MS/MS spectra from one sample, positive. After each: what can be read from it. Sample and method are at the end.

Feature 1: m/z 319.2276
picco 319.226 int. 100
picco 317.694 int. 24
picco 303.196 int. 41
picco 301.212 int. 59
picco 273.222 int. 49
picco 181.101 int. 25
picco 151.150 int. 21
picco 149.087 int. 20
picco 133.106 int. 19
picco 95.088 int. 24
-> C20H31O3+; most likely C20H30O3 as [M+H]+. No structure assigned. RT 5.4 min.

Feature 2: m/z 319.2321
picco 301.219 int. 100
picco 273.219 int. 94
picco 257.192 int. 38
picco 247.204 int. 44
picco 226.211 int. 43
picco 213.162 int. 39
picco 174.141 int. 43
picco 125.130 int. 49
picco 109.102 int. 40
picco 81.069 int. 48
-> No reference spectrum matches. No confident formula. Precursor loses H2O to 301.219. Fragments with one fitting formula: 109.102 C8H13+. RT 5.4 min.

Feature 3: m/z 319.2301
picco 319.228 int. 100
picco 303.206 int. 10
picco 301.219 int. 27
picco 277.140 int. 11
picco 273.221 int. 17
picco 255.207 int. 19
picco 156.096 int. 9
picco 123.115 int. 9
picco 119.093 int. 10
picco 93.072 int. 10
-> Composition C20H31O3+; not identified further. This scan alone may not settle the call. RT 5.5 min.

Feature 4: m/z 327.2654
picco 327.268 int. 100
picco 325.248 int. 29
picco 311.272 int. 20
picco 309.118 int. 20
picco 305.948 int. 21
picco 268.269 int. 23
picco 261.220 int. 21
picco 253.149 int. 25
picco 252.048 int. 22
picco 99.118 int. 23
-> Tentative composition C18H35N2O3+. This scan alone may not settle the call. RT 5.5 min.

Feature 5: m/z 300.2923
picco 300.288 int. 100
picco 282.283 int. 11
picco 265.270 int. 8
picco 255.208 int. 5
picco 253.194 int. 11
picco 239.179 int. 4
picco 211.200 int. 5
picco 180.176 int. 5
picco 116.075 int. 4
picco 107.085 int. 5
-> Tentative composition C18H38NO2+. This scan alone may not settle the call. RT 5.5 min.

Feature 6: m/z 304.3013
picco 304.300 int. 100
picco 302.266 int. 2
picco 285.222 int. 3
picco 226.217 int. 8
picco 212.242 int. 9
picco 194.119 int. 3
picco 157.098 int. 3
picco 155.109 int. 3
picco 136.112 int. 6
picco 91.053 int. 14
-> Tentative composition C21H38N+. RT 5.6 min.

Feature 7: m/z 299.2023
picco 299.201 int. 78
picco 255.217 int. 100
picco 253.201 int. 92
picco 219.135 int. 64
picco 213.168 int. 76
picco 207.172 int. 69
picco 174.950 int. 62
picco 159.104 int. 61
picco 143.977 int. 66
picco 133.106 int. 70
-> Tentative composition C20H27O2+. This scan alone may not settle the call. Much of the strong signal is not assigned to this ion. RT 5.6 min.

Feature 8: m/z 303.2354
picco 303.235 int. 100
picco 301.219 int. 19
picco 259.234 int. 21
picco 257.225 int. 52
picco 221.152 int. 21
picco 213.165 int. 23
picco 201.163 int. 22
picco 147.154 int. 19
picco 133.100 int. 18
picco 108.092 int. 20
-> Composition C20H31O2+; not identified further. This scan alone may not settle the call. RT 5.7 min.

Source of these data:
Acquired on: maXis
Preparation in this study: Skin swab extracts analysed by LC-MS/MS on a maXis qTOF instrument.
Run type: pooled QC
Title: skin swabs
Repository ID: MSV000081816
